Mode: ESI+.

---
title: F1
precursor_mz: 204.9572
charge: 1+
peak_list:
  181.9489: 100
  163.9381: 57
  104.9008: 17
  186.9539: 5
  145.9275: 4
Likely inorganic or metal-containing ion. A better scan would help confirm this. (p = 0.78). tR 0.6 min.

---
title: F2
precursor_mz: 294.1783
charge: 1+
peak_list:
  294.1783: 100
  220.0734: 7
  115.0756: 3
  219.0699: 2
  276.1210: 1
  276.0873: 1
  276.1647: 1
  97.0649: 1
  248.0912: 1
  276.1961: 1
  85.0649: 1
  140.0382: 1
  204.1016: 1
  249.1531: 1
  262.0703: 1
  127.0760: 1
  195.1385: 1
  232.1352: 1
Tentative composition C13H25N3NaO3+. Another ion of the same compound would help confirm this. tR 3.0 min.

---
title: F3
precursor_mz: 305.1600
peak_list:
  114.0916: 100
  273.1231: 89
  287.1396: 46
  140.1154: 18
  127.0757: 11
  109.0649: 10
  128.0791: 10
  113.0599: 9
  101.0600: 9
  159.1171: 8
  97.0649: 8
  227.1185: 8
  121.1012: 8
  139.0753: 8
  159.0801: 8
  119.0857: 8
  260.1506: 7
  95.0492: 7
Small ions: 127.0757 C7H11O2+, 121.1012 C9H13+, 114.0916 C6H12NO+, 113.0599 C6H9O2+, 109.0649 C7H9O+, 101.0600 C5H9O2+, 97.0649 C6H9O+, 95.0492 C6H7O+. Formula: undetermined. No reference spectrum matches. tR 3.6 min.

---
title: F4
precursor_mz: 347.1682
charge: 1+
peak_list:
  185.0787: 100  # C7H14NaO4+
  347.1664: 25  # C14H28NaO8+ precursor
  315.1338: 15
Tentative composition C14H28NaO8+. Another ion of the same compound would help confirm this. (p = 0.54). tR 3.7 min.

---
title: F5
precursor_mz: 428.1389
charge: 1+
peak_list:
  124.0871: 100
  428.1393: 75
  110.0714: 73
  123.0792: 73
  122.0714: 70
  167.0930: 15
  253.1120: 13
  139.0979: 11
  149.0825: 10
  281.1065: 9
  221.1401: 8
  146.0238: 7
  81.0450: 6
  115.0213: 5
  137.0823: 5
Formula candidates: C20H22N5O4S+, score 0.51. The first would be C20H21N5O4S as [M+H]+. Assuming C20H22N5O4S+: fragments: 281.1065 C12H17N4O2S+, 253.1120 C11H17N4OS+, 167.0930 C7H11N4O+, 149.0825 C7H9N4+, 139.0979 C6H11N4+, 137.0823 C6H9N4+, 124.0871 C6H10N3+, 122.0714 C6H8N3+, 115.0213 C5H7OS+, 110.0714 C5H8N3+, 81.0450 C4H5N2+. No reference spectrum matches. tR 3.7 min.

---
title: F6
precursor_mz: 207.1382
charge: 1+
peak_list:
  117.0547: 100
  207.1373: 87  # C13H19O2+ precursor
  123.1167: 59  # C9H15+ loss of C4H4O2
  85.0286: 54  # C4H5O2+
  119.0856: 51  # C9H11+ loss of C4H8O2
  161.0963: 50  # C11H13O+ loss of C2H6O
  95.0857: 46  # C7H11+
  123.0804: 44  # C8H11O+ loss of C5H8O
  147.0807: 38  # C10H11O+ loss of C3H8O
  149.0962: 37  # C10H13O+ loss of C3H6O
  189.1276: 37  # C13H17O+ loss of H2O
  164.0711: 33
  147.1171: 28  # C11H15+ loss of C2H4O2
  161.1329: 27  # C12H17+ loss of CH2O2
  133.1016: 27  # C10H13+ loss of C3H6O2
  105.0701: 26  # C8H9+
  121.1015: 24  # C9H13+ loss of C4H6O2
  107.0854: 21  # C8H11+
Composition C13H19O2+; not identified further. (p = 0.99). tR 4.2 min.
Chance of each structure for C13H18O2 [M+H]+: CC1=C(C(=O)C=CCO)C(C)(C)CC=C1: 0.08; CC(=O)C=C(O)C1=C(C)C=CCC1(C)C: 0.08; none of these: 0.84

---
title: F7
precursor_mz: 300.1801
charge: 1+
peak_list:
  255.1227: 100  # C13H19O5+ loss of C2H7N
  219.1021: 43  # C13H15O3+ loss of C2H11NO2
  191.1073: 34  # C12H15O2+
  237.1128: 31  # C13H17O4+ loss of C2H9NO
  259.0925: 24
  209.1169: 22  # C12H17O3+ loss of C3H9NO2
  201.0915: 18  # C13H13O2+ loss of C2H13NO3
  282.1249: 17
  177.0916: 16
  139.1121: 14  # C9H15O+
  247.0979: 14
  133.1014: 13  # C10H13+
  149.0967: 13  # C10H13O+
  135.1168: 12  # C10H15+
  161.0965: 12  # C11H13O+
  173.0966: 11  # C12H13O+
  227.1054: 11
  123.0809: 10  # C8H11O+
Tentative composition C15H26NO5+. Another ion of the same compound would help confirm this. (p = 0.57). tR 4.5 min.

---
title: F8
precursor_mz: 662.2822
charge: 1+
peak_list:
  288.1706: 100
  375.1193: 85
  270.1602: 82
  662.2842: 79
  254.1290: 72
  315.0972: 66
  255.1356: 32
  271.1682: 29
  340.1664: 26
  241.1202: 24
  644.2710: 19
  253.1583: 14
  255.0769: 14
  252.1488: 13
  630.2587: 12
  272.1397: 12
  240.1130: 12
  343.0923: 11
Precursor loses H2O to 644.2710. Formula: undetermined. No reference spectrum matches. tR 4.8 min.

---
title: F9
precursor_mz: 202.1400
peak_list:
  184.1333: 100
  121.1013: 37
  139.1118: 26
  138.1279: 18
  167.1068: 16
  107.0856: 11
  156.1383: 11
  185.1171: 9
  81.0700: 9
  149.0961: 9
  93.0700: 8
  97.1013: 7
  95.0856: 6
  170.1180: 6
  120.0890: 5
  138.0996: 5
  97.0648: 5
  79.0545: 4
Formula: undetermined. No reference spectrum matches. tR 4.9 min.

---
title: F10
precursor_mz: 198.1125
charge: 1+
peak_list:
  124.0759: 100  # C7H10NO+ loss of C3H6O2
  180.1108: 47
  198.1137: 47  # C10H16NO3+ precursor
  138.0907: 20  # C8H12NO+ loss of C2H4O2
  162.0996: 20
  166.0868: 20  # C9H12NO2+ loss of CH4O
  136.1202: 19
  152.1065: 17  # C9H14NO+ loss of CH2O2
  174.9858: 16
  134.1048: 15
  108.0889: 13
  138.1001: 9
  85.0287: 9  # C4H5O2+
  126.9555: 8
  93.0699: 6  # C7H9+
  144.9662: 4
Composition C10H16NO3+; not identified further. A better scan would help confirm this. (p = 0.98). tR 5.0 min.

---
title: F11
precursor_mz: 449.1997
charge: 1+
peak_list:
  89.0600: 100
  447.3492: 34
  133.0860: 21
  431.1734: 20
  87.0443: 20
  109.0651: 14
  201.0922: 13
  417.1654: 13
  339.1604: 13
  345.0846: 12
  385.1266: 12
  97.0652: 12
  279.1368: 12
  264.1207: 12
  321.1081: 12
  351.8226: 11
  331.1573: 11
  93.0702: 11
Composition C18H34NaO11+; not identified further. Another ion of the same compound would help confirm this. tR 5.3 min.

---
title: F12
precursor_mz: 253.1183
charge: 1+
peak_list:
  253.1195: 100  # C12H17N2O4+ precursor
  147.1170: 67  # C11H15+
  161.0712: 31  # C9H9N2O+ loss of C3H8O3
  193.1234: 25
  221.0931: 21  # C11H13N2O3+ loss of CH4O
  107.0856: 20  # C8H11+
  175.1120: 16
  235.1330: 16
  121.1013: 16  # C9H13+
  189.1276: 14
  119.0856: 11  # C9H11+
  193.0983: 10  # C10H13N2O2+ loss of C2H4O2
  109.0649: 9  # C7H9O+
  217.1228: 9
  194.1049: 9  # C10H14N2O2+•
  105.0700: 8  # C8H9+
  151.0757: 7  # C9H11O2+
  123.0806: 7  # C8H11O+
C12H17N2O4+; most likely C12H16N2O4 as [M+H]+. No structure assigned. A better scan would help confirm this. (p = 0.90). tR 5.6 min.

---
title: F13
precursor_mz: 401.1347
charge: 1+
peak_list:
  117.0548: 100  # C5H9O3+
  89.0598: 70  # C4H9O2+
  87.0442: 60  # C4H7O2+
  133.0861: 55  # C6H13O3+
  341.1139: 47  # C18H17N2O5+ loss of C2H4O2
  216.1707: 42
  103.0390: 41  # C4H7O3+
  369.1071: 25  # C19H17N2O6+ loss of CH4O
  215.1671: 24
  201.1469: 23
  177.1125: 21
  118.0583: 17
  103.0756: 17  # C5H11O2+
  206.0451: 17  # C10H8NO4+
  102.0679: 15
  200.1438: 14  # C14H18N+
  155.0991: 12
  113.0597: 12  # C6H9O2+
C20H21N2O7+; most likely C20H20N2O7 as [M+H]+. No structure assigned. A better scan would help confirm this. (p = 0.85). tR 5.7 min.

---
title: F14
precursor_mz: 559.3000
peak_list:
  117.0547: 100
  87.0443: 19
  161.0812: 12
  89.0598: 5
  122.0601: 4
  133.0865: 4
Small ions: 161.0812 C7H13O4+, 117.0547 C5H9O3+, 87.0443 C4H7O2+. Formula: undetermined. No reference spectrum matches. tR 5.8 min.

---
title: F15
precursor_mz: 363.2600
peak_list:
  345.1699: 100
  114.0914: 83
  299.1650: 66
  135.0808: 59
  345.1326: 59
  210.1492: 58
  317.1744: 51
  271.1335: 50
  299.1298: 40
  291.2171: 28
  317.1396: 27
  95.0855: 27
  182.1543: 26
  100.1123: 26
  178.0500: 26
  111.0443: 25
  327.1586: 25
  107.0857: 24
Small ions: 135.0808 C9H11O+, 114.0914 C6H12NO+, 111.0443 C6H7O2+, 107.0857 C8H11+, 100.1123 C6H14N+, 95.0855 C7H11+. Formula: undetermined. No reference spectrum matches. tR 5.8 min.

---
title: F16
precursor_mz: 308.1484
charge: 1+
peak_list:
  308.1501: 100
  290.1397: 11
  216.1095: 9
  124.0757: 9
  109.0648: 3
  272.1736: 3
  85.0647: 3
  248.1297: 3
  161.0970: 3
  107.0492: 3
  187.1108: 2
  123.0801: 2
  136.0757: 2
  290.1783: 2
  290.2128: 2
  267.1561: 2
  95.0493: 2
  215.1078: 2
Small ions: 136.0757 C8H10NO+, 124.0757 C7H10NO+, 109.0648 C7H9O+, 107.0492 C7H7O+, 95.0493 C6H7O+, 85.0647 C5H9O+. Possible markers: 136.0757 (tyrosine immonium). Formula: undetermined. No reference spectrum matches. tR 6.2 min.

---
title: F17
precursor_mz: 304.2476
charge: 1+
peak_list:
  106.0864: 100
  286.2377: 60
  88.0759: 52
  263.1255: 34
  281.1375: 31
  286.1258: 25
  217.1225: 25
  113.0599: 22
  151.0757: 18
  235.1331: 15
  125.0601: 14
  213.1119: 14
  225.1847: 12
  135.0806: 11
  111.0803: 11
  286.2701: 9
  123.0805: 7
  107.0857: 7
Precursor loses H2O to 286.2377. Formula candidates: C16H34NO4+, score 0.85. The first would be C16H33NO4 as [M+H]+. Assuming C16H34NO4+: assigned ions: 286.2377 C16H32NO3+, 225.1847 C14H25O2+, 151.0757 C9H11O2+, 135.0806 C9H11O+, 125.0601 C7H9O2+, 123.0805 C8H11O+, 113.0599 C6H9O2+, 111.0803 C7H11O+, 107.0857 C8H11+, 106.0864 C4H12NO2+, 88.0759 C4H10NO+. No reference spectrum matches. tR 6.3 min.

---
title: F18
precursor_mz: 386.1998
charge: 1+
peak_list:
  103.0213: 100  # C4H7OS+
  91.0544: 82  # C7H7+
  386.1973: 74  # C19H32NO5S+ precursor
  145.1014: 73  # C11H13+
  105.0700: 55  # C8H9+
  88.0394: 52  # C3H6NO2+
  107.0856: 51  # C8H11+
  85.0649: 31  # C5H9O+
  119.0860: 30  # C9H11+
  133.1015: 29  # C10H13+
  131.0861: 28  # C10H11+
  129.0700: 28  # C10H9+
  109.0646: 28  # C7H9O+
  323.1863: 27  # C18H27O5+ loss of CH5NS
  123.0804: 26  # C8H11O+
  81.0702: 25  # C6H9+
  93.0701: 25  # C7H9+
  97.0649: 24  # C6H9O+
Tentative composition C19H32NO5S+. (p = 0.69). tR 6.7 min.

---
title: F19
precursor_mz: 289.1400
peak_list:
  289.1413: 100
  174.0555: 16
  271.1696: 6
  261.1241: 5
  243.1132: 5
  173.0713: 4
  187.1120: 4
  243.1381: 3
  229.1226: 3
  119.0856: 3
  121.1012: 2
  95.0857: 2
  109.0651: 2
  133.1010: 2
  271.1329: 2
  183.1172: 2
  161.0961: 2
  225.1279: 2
Composition C15H22NaO4+; not identified further. Another ion of the same compound would help confirm this. tR 6.7 min.

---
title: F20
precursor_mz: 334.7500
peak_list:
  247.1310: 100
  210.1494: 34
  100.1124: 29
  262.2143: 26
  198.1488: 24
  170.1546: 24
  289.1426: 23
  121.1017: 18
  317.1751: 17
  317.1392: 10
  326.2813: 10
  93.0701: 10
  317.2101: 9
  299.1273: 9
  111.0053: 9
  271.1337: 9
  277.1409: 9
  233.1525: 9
Small ions: 121.1017 C9H13+, 100.1124 C6H14N+, 93.0701 C7H9+. Formula: undetermined. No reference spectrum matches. tR 6.7 min.

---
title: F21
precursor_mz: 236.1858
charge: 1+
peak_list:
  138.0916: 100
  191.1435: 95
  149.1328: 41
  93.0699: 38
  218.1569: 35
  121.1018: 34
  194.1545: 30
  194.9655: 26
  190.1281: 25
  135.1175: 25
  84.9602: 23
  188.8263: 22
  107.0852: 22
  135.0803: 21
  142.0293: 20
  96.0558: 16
Small ions: 96.0558 C4H6N3+. Formula: undetermined. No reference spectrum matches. tR 6.9 min.

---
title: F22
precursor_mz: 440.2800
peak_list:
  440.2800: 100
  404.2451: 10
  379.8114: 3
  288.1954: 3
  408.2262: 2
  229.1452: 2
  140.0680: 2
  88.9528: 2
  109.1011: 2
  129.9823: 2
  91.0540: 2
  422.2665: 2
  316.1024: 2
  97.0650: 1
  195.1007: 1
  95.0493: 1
Small ions: 109.1011 C8H13+, 97.0650 C6H9O+, 95.0493 C6H7O+, 91.0540 C7H7+. Possible markers: 91.0540 (benzyl or tropylium). Formula: undetermined. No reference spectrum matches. tR 7.0 min.

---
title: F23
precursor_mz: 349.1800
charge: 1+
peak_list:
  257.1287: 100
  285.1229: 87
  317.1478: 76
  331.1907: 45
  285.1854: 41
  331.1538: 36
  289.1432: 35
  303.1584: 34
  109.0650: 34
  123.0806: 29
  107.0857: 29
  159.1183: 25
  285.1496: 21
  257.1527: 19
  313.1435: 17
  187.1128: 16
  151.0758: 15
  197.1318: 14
Small ions: 151.0758 C9H11O2+, 123.0806 C8H11O+, 109.0650 C7H9O+, 107.0857 C8H11+. Formula: undetermined. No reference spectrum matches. tR 7.0 min.

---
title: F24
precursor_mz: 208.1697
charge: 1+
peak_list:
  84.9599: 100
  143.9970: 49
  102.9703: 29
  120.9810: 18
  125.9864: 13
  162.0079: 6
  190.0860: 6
Composition C13H22NO+; not identified further. Another ion of the same compound would help confirm this. Some main peaks are unassigned, so the spectrum may be mixed. tR 7.4 min.

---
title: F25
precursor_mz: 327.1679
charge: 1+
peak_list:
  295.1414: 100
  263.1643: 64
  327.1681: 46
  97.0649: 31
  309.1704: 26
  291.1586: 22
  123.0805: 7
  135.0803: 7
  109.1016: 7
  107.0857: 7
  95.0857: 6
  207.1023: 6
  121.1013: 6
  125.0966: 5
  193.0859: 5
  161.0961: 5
Precursor loses CH4O to 295.1414. Small ions: 135.0803 C9H11O+, 125.0966 C8H13O+, 123.0805 C8H11O+, 121.1013 C9H13+, 109.1016 C8H13+, 107.0857 C8H11+, 97.0649 C6H9O+, 95.0857 C7H11+. Formula: undetermined. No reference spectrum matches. tR 7.5 min.

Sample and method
Sample origin: Pseudo-nitzschia galaxiae
MS platform: Q-Exactive
Extract: filtered (DOM)
Material: culture dissolved organic matter
Project: Pseudonitzschia Metabolomes
Tags: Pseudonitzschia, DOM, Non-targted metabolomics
